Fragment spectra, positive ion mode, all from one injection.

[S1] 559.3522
97.1020 18 C7H13+
125.0970 49 C8H13O+
127.1132 11 C8H15O+
153.0922 12 C9H13O2+
171.1030 55 C9H15O3+
172.1064 7
189.1130 24 C9H17O4+
227.1302 100 C12H19O4+
228.1322 14
245.1423 7
371.2462 63 C20H35O6+
372.2501 12
397.2253 35 C21H33O7+
398.2286 11
415.2377 29 C21H35O8+
541.3431 18 C29H49O9+
556.3367 6
557.3455 6
ID: Ion formula probably C29H51O10+. tR 7.6 min.

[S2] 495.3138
79.0542 2
81.0712 3
83.0876 3
95.0869 4
97.1004 2
98.9847 36 H4O4P+
107.0861 3
109.1003 3
123.1180 2
125.0953 2
149.0976 2
155.0118 100
156.0157 3
173.0220 17
191.1098 2
229.0489 4
492.3368 4
493.3149 19
ID: Ion C24H48O8P+, likely [M+H]+ of C24H47O8P; structure open. Likely class: Glycerophospholipids. Confidence 0.95. tR 7.6 min.

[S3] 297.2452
79.0555 10 C6H7+
81.0704 22 C6H9+
83.0866 14 C6H11+
93.0711 31 C7H9+
95.0863 33 C7H11+
97.0648 11 C6H9O+
107.0858 22 C8H11+
109.1025 24 C8H13+
121.1013 19 C9H13+
131.0868 7 C10H11+
135.1168 23 C10H15+
149.1338 9 C11H17+
153.1282 39 C10H17O+
169.1604 32 C11H21O+
181.1607 9 C12H21O+
183.1395 100 C11H19O2+
184.1432 14
251.2387 17 C17H31O+
ID: Ion formula probably C18H33O3+. A better scan would help confirm this. Confidence 0.71. tR 7.7 min.

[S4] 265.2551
69.0707 29 C5H9+
79.0552 31 C6H7+
81.0705 59 C6H9+
83.0861 44 C6H11+
91.0552 20 C7H7+
93.0710 65 C7H9+
95.0863 100 C7H11+
97.0655 31 C6H9O+
97.1022 36 C7H13+
107.0863 63 C8H11+
109.1021 57 C8H13+
121.1022 78 C9H13+
135.1176 82 C10H15+
149.1335 48 C11H17+
163.1498 31 C12H19+
177.1666 18 C13H21+
247.2445 33 C18H31+
265.2548 28 C18H33O+ precursor
ID: The ion is C18H33O+. A better scan would help confirm this. Confidence 0.98. tR 7.7 min.

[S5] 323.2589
83.0864 46 C6H11+
93.0713 30 C7H9+
95.0864 35 C7H11+
97.0656 33 C6H9O+
97.1020 48 C7H13+
107.0865 54 C8H11+
109.1022 34 C8H13+
111.0814 27 C7H11O+
121.1024 70 C9H13+
125.0967 24 C8H13O+
135.1181 100 C10H15+
139.1138 36 C9H15O+
149.1336 72 C11H17+
153.1296 28 C10H17O+
163.1499 41 C12H19+
247.2440 49 C18H31+
265.2570 28
323.2609 52
ID: Ion formula probably C18H36NaO3+. A better scan would help confirm this. Confidence 0.73. tR 7.7 min.

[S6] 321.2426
95.0855 1 C7H11+
109.1028 2 C8H13+
123.0458 2 C7H7O2+
135.1178 2 C10H15+
147.0893 2
193.1217 6 C12H17O2+
301.2049 2
321.2427 100 C20H33O3+ precursor
ID: Ion formula probably C20H33O3+. A better scan would help confirm this. Confidence 0.82. tR 7.9 min.

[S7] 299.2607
67.0548 15 C5H7+
71.0867 37 C5H11+
79.0549 21 C6H7+
81.0706 78 C6H9+
83.0859 18 C6H11+
91.0548 18 C7H7+
95.0863 73 C7H11+
97.1020 22 C7H13+
105.0711 14 C8H9+
107.0863 37 C8H11+
109.1017 54 C8H13+
119.0862 17 C9H11+
121.1022 15 C9H13+
123.1176 61 C9H15+
133.1021 29 C10H13+
141.1281 100 C9H17O+
147.1179 21 C11H15+
161.1340 15 C12H17+
ID: [M+H]+ of C18H34O3; best candidate, uncertain: 10-Oxooctadecanoic acid, CCCCCCCCC(=O)CCCCCCCCC(=O)O. Confidence 0.65. tR 7.9 min.
Possible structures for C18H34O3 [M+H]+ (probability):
10-Oxooctadecanoic acid, CCCCCCCCC(=O)CCCCCCCCC(=O)O: 65%
none of these: 35%

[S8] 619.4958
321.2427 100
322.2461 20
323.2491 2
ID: Ion formula probably C36H68NaO6+. Confidence 0.82. tR 7.9 min.

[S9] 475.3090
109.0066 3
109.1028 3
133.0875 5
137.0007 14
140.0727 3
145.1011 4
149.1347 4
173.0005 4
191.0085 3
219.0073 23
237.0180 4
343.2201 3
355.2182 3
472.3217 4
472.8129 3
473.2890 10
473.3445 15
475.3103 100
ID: Small ions: 149.1347 C11H17+, 140.0727 C7H10NO2+, 109.1028 C8H13+. tR 8.0 min.

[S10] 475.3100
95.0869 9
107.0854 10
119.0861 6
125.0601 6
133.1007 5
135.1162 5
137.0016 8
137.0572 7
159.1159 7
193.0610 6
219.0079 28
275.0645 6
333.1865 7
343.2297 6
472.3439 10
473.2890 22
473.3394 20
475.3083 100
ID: Ion formula probably C28H43O6+. tR 8.0 min.

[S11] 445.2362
159.0194 4
177.0295 4 C4H11NaO4P+
179.0691 24
231.0407 3
259.0361 22 C8H13NaO6P+
260.0391 2
277.0457 3
287.1040 6 C11H21NaO5P+
315.0993 26 C12H21NaO6P+
316.1024 4
333.1097 14 C12H23NaO7P+
343.1679 7
345.1829 2
371.1628 6 C16H29NaO6P+
389.1728 30 C16H31NaO7P+
390.1769 6
443.3378 100
445.2361 68 C20H39NaO7P+ precursor
ID: Ion formula probably C20H39NaO7P+. Likely class: Organic phosphonic acids and derivatives. Confidence 0.90. tR 8.0 min.

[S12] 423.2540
134.9848 20 C3H4O4P+
152.9956 30 C3H6O5P+
162.9799 38 C4H4O5P+
163.9839 2
180.9908 100 C4H6O6P+
181.9942 4
199.0018 7
237.0544 4 C8H14O6P+
ID: [M+H]+ of C20H39O7P; best candidate, uncertain: dibutyl 2-dibutoxyphosphorylbutanedioate, CCCCOC(=O)CC(C(=O)OCCCC)P(=O)(OCCCC)OCCCC. A better scan would help confirm this. Confidence 0.58. tR 8.1 min.
Possible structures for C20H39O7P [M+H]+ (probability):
dibutyl 2-dibutoxyphosphorylbutanedioate, CCCCOC(=O)CC(C(=O)OCCCC)P(=O)(OCCCC)OCCCC: 58%
none of these: 42%

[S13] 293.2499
67.0555 27 C5H7+
79.0552 14 C6H7+
81.0704 69 C6H9+
93.0709 20 C7H9+
95.0862 100 C7H11+
105.0699 11 C8H9+
107.0871 16 C8H11+
109.1015 40 C8H13+
121.1019 16 C9H13+
123.1173 12 C9H15+
131.0858 18 C10H11+
133.1019 9 C10H13+
135.1180 25 C10H15+
145.1013 14 C11H13+
149.1332 16 C11H17+
159.1185 10 C12H15+
163.1493 11 C12H19+
173.1340 11
ID: Tentatively the lipid FA 18:3 methyl ester (C19H32O2, [M+H]+). Confidence 0.58. tR 8.1 min.

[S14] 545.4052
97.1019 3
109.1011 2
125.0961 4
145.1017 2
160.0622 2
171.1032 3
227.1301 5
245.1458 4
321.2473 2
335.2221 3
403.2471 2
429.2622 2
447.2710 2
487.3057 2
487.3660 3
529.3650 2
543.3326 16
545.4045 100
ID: Small ions: 97.1019 C7H13+. tR 8.1 min.

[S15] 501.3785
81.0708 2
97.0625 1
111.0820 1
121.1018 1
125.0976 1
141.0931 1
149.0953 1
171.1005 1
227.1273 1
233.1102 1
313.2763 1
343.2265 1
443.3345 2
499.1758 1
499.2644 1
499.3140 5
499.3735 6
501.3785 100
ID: Small ions: 141.0931 C8H13O2+, 81.0708 C6H9+. tR 8.1 min.

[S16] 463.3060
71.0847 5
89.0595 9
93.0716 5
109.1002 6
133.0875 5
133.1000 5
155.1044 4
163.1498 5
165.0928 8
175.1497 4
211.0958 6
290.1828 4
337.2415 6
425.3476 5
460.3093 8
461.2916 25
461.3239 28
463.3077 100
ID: Small ions: 163.1498 C12H19+, 93.0716 C7H9+, 89.0595 C4H9O2+, 71.0847 C5H11+. Possible markers: 89.0595 (polyethylene glycol unit). tR 8.2 min.

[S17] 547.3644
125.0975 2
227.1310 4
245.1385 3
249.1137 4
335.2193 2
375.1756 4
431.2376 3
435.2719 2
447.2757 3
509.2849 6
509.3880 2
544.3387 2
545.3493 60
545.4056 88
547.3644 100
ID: Ion formula probably C32H51O7+. This ion alone may not settle the call. tR 8.2 min.

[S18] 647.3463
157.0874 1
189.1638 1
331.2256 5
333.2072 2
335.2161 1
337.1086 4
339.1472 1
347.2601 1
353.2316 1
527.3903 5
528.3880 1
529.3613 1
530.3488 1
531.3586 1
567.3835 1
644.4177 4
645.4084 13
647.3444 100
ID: No confident match or formula. tR 8.3 min.

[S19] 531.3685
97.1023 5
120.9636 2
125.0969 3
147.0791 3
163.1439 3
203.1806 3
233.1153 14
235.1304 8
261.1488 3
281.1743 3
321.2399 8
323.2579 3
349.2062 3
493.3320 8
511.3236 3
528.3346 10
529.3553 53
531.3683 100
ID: Ion formula probably C30H52NaO6+. tR 8.4 min.

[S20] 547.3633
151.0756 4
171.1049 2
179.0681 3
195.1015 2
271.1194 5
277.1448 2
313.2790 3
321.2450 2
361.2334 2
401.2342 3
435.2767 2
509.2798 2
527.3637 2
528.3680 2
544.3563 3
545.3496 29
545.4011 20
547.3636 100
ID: Ion formula probably C30H52NaO7+. A better scan would help confirm this. tR 8.5 min.

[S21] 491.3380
95.0863 7 C7H11+
107.0855 9 C8H11+
109.1017 7 C8H13+
147.1174 8 C11H15+
149.0982 10 C10H13O+
149.1356 6
161.1320 10
209.0824 9 C11H13O4+
211.0966 63
249.1487 6
319.1139 6
331.2275 6 C19H32NaO3+
376.1781 6
477.3409 7
488.3145 6
488.3448 8
489.3216 64
491.3365 100 C27H48NaO6+ precursor
ID: Ion formula probably C27H48NaO6+. A better scan would help confirm this. Confidence 0.69. tR 8.5 min.

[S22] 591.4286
95.0872 2
175.1131 2
411.3652 100 C29H47O+
412.3685 32
413.3734 4
429.3764 3
589.3756 8
589.4297 33
ID: Ion formula probably C35H59O7+. Confidence 0.67. tR 8.5 min.
Possible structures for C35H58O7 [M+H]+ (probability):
CCC(CCC(C)C1CCC2C3C(=O)C=C4CC(OC5OC(CO)C(O)C(O)C5O)CCC4(C)C3CCC12C)C(C)C: 47%
none of these: 53%

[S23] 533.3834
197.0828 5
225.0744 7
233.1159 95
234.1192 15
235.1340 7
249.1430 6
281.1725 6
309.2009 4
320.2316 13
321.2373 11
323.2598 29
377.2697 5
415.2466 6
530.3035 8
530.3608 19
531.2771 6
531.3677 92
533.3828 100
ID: Ion formula probably C30H54NaO6+. tR 8.6 min.

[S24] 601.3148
177.0301 3
179.0682 15 C8H12NaO3+
259.0359 18
315.0989 41
316.1022 7
427.3604 6 C27H48NaO2+
428.3651 3
443.1799 4 C19H33NaO8P+
471.1791 10 C20H33NaO9P+
499.2477 16
500.2510 4
501.2627 4
527.2411 18 C24H41NaO9P+
528.2463 4
545.2520 15 C24H43NaO10P+
546.2571 4
599.3987 3
601.3134 100 C28H51NaO10P+ precursor
ID: Ion C28H51NaO10P+, likely [M+Na]+ of C28H51O10P; structure open. Confidence 0.84. tR 8.8 min.

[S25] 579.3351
162.9813 10 C4H4O5P+
180.9898 43 C4H6O6P+
216.9899 13 C7H6O6P+
219.0059 7 C7H8O6P+
235.0008 39
237.0531 11
244.9870 22 C8H6O7P+
262.9970 100
263.9965 7
267.1225 4 C14H19O5+
291.0697 4
293.1162 4
319.0601 10
375.1217 6
393.1305 4 C16H26O9P+
449.1989 6 C20H34O9P+
576.3952 6
577.4035 51
ID: Ion C28H52O10P+, likely [M+H]+ of C28H51O10P; structure open. This ion alone may not settle the call. Confidence 0.79. tR 8.8 min.

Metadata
Source: Homo sapiens
MS platform: maXis
Preparation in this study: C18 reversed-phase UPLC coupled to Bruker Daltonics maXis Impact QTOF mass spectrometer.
Study design: Human fecal samples analysed by untargeted LC-MS metabolomics.
Method: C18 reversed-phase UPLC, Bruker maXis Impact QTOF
Material: feces
Dataset: ONR - Human- QTOF
